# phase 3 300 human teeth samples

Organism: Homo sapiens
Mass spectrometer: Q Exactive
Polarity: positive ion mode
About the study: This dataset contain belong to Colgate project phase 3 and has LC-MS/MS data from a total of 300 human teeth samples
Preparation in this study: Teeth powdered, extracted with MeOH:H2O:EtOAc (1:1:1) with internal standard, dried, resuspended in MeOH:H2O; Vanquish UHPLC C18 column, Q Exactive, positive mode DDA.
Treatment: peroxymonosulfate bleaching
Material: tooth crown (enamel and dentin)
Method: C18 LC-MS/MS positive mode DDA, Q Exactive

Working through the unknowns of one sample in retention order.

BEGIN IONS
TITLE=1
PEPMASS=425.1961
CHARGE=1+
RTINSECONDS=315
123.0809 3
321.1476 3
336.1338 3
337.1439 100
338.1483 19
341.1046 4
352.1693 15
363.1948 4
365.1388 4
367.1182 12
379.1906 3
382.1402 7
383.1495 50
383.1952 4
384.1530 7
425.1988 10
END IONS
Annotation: Best ion formula, uncertain: C25H29O6+.
Annotated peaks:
- 337.1439: C21H21O4+
- 352.1693: C22H24O4+•
- 367.1182: C21H19O6+
- 383.1495: C22H23O6+
- 425.1988: precursor

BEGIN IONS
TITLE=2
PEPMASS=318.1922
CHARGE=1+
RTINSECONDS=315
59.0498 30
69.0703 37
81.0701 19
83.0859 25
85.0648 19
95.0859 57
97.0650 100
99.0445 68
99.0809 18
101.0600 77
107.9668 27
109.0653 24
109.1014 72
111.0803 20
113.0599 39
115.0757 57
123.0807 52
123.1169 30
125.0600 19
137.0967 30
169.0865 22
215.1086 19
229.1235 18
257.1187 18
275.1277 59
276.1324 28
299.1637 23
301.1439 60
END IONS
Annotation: Likely formula C15H24O6 ([M+NH4]+, ion C15H28NO6+).
Annotated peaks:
- 59.0498: C3H7O+
- 69.0703: C5H9+
- 81.0701: C6H9+
- 83.0859: C6H11+
- 85.0648: C5H9O+
- 95.0859: C7H11+
- 97.0650: C6H9O+
- 99.0445: C5H7O2+
- 99.0809: C6H11O+
- 101.0600: C5H9O2+
- 109.0653: C7H9O+
- 109.1014: C8H13+
- 111.0803: C7H11O+
- 113.0599: C6H9O2+
- 115.0757: C6H11O2+
- 123.1169: C9H15+
- 125.0600: C7H9O2+
- 137.0967: C9H13O+
- 169.0865: C9H13O3+
- 229.1235: C15H17O2+

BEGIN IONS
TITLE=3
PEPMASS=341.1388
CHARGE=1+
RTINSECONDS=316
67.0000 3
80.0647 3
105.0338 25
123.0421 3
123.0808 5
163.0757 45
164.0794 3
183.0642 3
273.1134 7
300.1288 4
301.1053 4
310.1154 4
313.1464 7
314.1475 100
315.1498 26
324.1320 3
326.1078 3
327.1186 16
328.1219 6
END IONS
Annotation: Best ion formula, uncertain: C20H21O5+. This scan alone may not settle the call. Some main peaks are unassigned, so the spectrum may be mixed.

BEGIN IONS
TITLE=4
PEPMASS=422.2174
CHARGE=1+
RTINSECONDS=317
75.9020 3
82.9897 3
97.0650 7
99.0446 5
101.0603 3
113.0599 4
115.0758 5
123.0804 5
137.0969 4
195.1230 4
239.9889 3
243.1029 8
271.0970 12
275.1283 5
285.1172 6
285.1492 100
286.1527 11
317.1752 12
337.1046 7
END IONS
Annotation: Best ion formula, uncertain: C22H32NO7+.
Annotated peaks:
- 97.0650: C6H9O+
- 99.0446: C5H7O2+
- 113.0599: C6H9O2+
- 115.0758: C6H11O2+
- 243.1029: C15H15O3+
- 275.1283: C16H19O4+
- 285.1492: C18H21O3+
- 317.1752: C19H25O4+

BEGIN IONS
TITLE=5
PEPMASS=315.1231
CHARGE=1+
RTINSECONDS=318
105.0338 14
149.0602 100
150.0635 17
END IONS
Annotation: [M+H]+ of C18H18O5, probably Diethylene glycol dibenzoate, O=C(OCCOCCOC(=O)c1ccccc1)c1ccccc1.
Annotated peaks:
- 105.0338: C7H5O+ benzoyl
- 149.0602: C9H9O2+
Ranked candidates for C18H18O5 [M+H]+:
- 0.84 Diethylene glycol dibenzoate, O=C(OCCOCCOC(=O)c1ccccc1)c1ccccc1
- 0.16 none of these

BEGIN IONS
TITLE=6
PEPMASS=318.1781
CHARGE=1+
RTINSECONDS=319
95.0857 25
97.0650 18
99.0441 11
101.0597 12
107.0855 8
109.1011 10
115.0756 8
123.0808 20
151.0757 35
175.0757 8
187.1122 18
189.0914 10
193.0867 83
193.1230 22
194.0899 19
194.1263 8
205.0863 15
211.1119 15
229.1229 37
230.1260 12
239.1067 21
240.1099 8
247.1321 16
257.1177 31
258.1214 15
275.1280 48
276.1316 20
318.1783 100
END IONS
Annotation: Likely formula C19H24O4 ([M+H]+, ion C19H25O4+). What was isolated is the M+1 isotope of that ion.

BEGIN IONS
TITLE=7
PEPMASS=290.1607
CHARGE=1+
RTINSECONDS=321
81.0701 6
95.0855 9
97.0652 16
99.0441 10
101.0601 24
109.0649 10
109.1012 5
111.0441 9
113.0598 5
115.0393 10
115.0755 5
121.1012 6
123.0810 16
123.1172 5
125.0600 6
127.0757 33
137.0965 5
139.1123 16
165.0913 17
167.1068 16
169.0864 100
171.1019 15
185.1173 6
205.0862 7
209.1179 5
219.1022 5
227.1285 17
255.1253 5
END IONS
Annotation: Likely formula C13H20O6 ([M+NH4]+, ion C13H24NO6+).
Annotated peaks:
- 81.0701: C6H9+
- 95.0855: C7H11+
- 97.0652: C6H9O+
- 99.0441: C5H7O2+
- 101.0601: C5H9O2+
- 109.0649: C7H9O+
- 109.1012: C8H13+
- 111.0441: C6H7O2+
- 113.0598: C6H9O2+
- 115.0393: C5H7O3+
- 115.0755: C6H11O2+
- 121.1012: C9H13+
- 123.1172: C9H15+
- 125.0600: C7H9O2+
- 127.0757: C7H11O2+
- 137.0965: C9H13O+
- 139.1123: C9H15O+
- 165.0913: C10H13O2+
- 167.1068: C10H15O2+
- 169.0864: C9H13O3+
- 171.1019: C9H15O3+
- 185.1173: C10H17O3+
- 205.0862: C12H13O3+
- 209.1179: C12H17O3+
- 219.1022: C13H15O3+
- 227.1285: C12H19O4+

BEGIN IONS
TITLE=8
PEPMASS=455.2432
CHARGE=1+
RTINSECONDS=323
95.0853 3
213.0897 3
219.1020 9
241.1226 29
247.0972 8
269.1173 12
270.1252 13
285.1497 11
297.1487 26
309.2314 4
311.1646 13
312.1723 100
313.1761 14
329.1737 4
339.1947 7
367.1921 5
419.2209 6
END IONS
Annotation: Best ion formula, uncertain: C27H35O6+.
Annotated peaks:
- 219.1020: C13H15O3+
- 241.1226: C16H17O2+
- 247.0972: C14H15O4+
- 269.1173: C17H17O3+
- 270.1252: C17H18O3+•
- 285.1497: C18H21O3+
- 297.1487: C19H21O3+
- 311.1646: C20H23O3+
- 312.1723: C20H24O3+•
- 367.1921: C23H27O4+

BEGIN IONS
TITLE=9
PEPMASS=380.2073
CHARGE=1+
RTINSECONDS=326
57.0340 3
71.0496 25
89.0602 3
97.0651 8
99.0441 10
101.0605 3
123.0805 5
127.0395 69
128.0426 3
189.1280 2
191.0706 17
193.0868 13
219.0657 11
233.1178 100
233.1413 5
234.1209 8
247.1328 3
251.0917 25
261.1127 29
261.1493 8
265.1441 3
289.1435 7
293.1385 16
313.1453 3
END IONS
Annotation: Likely formula C20H26O6 ([M+NH4]+, ion C20H30NO6+).
Annotated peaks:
- 71.0496: C4H7O+
- 97.0651: C6H9O+
- 99.0441: C5H7O2+
- 127.0395: C6H7O3+
- 191.0706: C11H11O3+
- 193.0868: C11H13O3+
- 219.0657: C12H11O4+
- 233.1178: C14H17O3+
- 251.0917: C13H15O5+
- 261.1127: C15H17O4+
- 261.1493: C16H21O3+
- 289.1435: C17H21O4+
- 293.1385: C16H21O5+

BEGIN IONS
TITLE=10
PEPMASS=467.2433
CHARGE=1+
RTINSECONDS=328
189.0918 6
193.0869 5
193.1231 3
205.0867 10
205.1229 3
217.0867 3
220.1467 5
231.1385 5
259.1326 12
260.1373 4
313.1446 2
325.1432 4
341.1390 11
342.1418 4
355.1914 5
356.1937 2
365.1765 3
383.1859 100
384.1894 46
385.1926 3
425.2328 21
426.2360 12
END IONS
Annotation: Best ion formula, uncertain: C28H35O6+.
Annotated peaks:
- 189.0918: C12H13O2+
- 193.0869: C11H13O3+
- 205.0867: C12H13O3+
- 231.1385: C15H19O2+
- 259.1326: C16H19O3+
- 341.1390: C20H21O5+
- 355.1914: C22H27O4+
- 383.1859: C23H27O5+
- 425.2328: C26H33O5+

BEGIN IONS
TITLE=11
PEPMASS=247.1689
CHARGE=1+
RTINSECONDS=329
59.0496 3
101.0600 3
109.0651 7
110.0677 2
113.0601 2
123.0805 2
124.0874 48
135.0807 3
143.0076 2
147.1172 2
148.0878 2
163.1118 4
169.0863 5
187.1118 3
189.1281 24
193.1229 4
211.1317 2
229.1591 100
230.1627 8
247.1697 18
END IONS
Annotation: Precursor loses H2O to 229.1591. By mass alone: 124.0874 C6H10N3+, 109.0651 C7H9O+.

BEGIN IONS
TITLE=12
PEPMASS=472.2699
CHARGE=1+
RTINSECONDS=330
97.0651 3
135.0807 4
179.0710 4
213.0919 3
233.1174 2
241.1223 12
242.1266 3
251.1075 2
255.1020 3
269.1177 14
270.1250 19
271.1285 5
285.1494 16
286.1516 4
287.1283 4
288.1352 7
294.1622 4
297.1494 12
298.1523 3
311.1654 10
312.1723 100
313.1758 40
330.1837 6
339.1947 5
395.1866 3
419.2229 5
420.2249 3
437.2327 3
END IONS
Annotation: Likely formula C27H34O6 ([M+NH4]+, ion C27H38NO6+).
Annotated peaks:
- 135.0807: C9H11O+
- 241.1223: C16H17O2+
- 269.1177: C17H17O3+
- 270.1250: C17H18O3+•
- 285.1494: C18H21O3+
- 287.1283: C17H19O4+
- 297.1494: C19H21O3+
- 311.1654: C20H23O3+
- 312.1723: C20H24O3+•
- 419.2229: C27H31O4+

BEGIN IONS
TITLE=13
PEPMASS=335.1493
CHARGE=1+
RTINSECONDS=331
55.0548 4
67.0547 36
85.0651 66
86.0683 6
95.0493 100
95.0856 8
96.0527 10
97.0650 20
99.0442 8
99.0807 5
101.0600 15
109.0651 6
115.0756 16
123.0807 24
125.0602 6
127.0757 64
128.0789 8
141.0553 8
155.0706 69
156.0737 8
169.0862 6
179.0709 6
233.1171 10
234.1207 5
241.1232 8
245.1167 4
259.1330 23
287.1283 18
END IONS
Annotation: Best ion formula, uncertain: C18H23O6+.
Annotated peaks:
- 55.0548: C4H7+
- 67.0547: C5H7+
- 85.0651: C5H9O+
- 95.0493: C6H7O+
- 95.0856: C7H11+
- 97.0650: C6H9O+
- 99.0442: C5H7O2+
- 99.0807: C6H11O+
- 101.0600: C5H9O2+
- 109.0651: C7H9O+
- 115.0756: C6H11O2+
- 125.0602: C7H9O2+
- 127.0757: C7H11O2+
- 141.0553: C7H9O3+
- 155.0706: C8H11O3+
- 169.0862: C9H13O3+
- 179.0709: C10H11O3+
- 233.1171: C14H17O3+
- 241.1232: C16H17O2+
- 259.1330: C16H19O3+
- 287.1283: C17H19O4+

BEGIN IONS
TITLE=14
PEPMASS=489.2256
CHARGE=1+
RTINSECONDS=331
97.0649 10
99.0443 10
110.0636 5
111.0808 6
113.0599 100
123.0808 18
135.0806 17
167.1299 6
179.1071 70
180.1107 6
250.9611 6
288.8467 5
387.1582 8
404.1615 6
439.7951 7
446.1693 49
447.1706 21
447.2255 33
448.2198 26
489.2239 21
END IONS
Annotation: Best ion formula, uncertain: C28H34NaO6+. This ion alone may not settle the call.
Annotated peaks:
- 97.0649: C6H9O+
- 99.0443: C5H7O2+
- 111.0808: C7H11O+
- 113.0599: C6H9O2+
- 135.0806: C9H11O+
- 179.1071: C11H15O2+
- 387.1582: C23H24NaO4+
- 489.2239: precursor

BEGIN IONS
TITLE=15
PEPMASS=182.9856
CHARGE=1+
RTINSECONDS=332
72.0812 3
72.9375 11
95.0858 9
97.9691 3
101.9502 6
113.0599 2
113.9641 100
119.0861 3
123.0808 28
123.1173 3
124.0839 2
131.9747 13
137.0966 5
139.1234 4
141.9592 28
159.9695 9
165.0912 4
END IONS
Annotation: Likely inorganic or metal-containing ion.

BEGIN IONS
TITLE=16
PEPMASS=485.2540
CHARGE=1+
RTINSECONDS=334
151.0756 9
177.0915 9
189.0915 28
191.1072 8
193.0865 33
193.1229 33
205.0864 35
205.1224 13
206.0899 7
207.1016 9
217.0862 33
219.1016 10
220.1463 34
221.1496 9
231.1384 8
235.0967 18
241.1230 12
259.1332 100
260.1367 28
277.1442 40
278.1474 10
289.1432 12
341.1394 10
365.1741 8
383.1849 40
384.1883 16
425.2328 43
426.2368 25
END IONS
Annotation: Likely formula C28H36O7 ([M+H]+, ion C28H37O7+).
Annotated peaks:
- 151.0756: C9H11O2+
- 177.0915: C11H13O2+
- 189.0915: C12H13O2+
- 191.1072: C12H15O2+
- 193.0865: C11H13O3+
- 193.1229: C12H17O2+
- 205.0864: C12H13O3+
- 205.1224: C13H17O2+
- 207.1016: C12H15O3+
- 217.0862: C13H13O3+
- 219.1016: C13H15O3+
- 220.1463: C14H20O2+•
- 231.1384: C15H19O2+
- 235.0967: C13H15O4+
- 241.1230: C16H17O2+
- 259.1332: C16H19O3+
- 277.1442: C16H21O4+
- 289.1432: C17H21O4+
- 341.1394: C20H21O5+
- 383.1849: C23H27O5+
- 425.2328: C26H33O5+
Ranked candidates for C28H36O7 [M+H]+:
- 0.39 CCCc1c(OCCCOc2ccc(C(C)=O)c(OC)c2CCC)ccc2c1OC(C(=O)O)CC2
- 0.61 none of these

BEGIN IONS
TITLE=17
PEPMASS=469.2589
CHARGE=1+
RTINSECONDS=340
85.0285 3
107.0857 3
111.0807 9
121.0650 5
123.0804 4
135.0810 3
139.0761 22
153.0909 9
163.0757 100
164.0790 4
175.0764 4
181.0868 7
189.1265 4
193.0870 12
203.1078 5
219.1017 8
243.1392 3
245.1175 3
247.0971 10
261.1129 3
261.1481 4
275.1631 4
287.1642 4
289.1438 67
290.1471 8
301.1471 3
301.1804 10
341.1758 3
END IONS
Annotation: Best ion formula, uncertain: C28H37O6+.
Annotated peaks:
- 111.0807: C7H11O+
- 121.0650: C8H9O+
- 139.0761: C8H11O2+
- 153.0909: C9H13O2+
- 163.0757: C10H11O2+
- 181.0868: C10H13O3+
- 193.0870: C11H13O3+
- 203.1078: C13H15O2+
- 219.1017: C13H15O3+
- 247.0971: C14H15O4+
- 289.1438: C17H21O4+
- 301.1804: C19H25O3+
Ranked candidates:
- 0.13 Withastramonolide, CC1=C(CO)C(=O)OC(C(C)C2CCC3C4C5OC5C5(O)CC=CC(=O)C5(C)C4CC(O)C23C)C1 as [M+H-H2O]+
- 0.05 C=CC(Oc1ccc(OC)cc1)C1CCC(CCCCCC#CC(O)CC2=CC(C)OC2=O)O1 as [M+H]+
- 0.82 none of these

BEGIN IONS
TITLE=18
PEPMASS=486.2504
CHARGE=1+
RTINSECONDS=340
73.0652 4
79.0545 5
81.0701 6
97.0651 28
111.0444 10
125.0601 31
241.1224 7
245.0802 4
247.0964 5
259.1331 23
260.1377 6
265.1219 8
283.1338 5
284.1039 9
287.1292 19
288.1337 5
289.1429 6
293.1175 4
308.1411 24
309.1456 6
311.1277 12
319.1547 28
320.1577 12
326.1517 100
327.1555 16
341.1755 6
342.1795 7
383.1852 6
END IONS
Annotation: By mass alone: 125.0601 C7H9O2+, 111.0444 C6H7O2+, 97.0651 C6H9O+, 81.0701 C6H9+, 79.0545 C6H7+.

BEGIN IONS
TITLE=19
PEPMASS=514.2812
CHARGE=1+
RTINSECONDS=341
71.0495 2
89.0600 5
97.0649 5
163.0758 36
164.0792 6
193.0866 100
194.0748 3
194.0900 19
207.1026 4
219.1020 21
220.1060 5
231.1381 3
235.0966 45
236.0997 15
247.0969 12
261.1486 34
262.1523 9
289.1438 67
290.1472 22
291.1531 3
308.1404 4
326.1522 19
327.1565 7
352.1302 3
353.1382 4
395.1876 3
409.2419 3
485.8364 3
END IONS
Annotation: Best ion formula, uncertain: C29H40NO7+.
Annotated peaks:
- 97.0649: C6H9O+
- 163.0758: C10H11O2+
- 193.0866: C11H13O3+
- 207.1026: C12H15O3+
- 219.1020: C13H15O3+
- 235.0966: C13H15O4+
- 247.0969: C14H15O4+
- 261.1486: C16H21O3+
- 289.1438: C17H21O4+
- 326.1522: C20H22O4+•
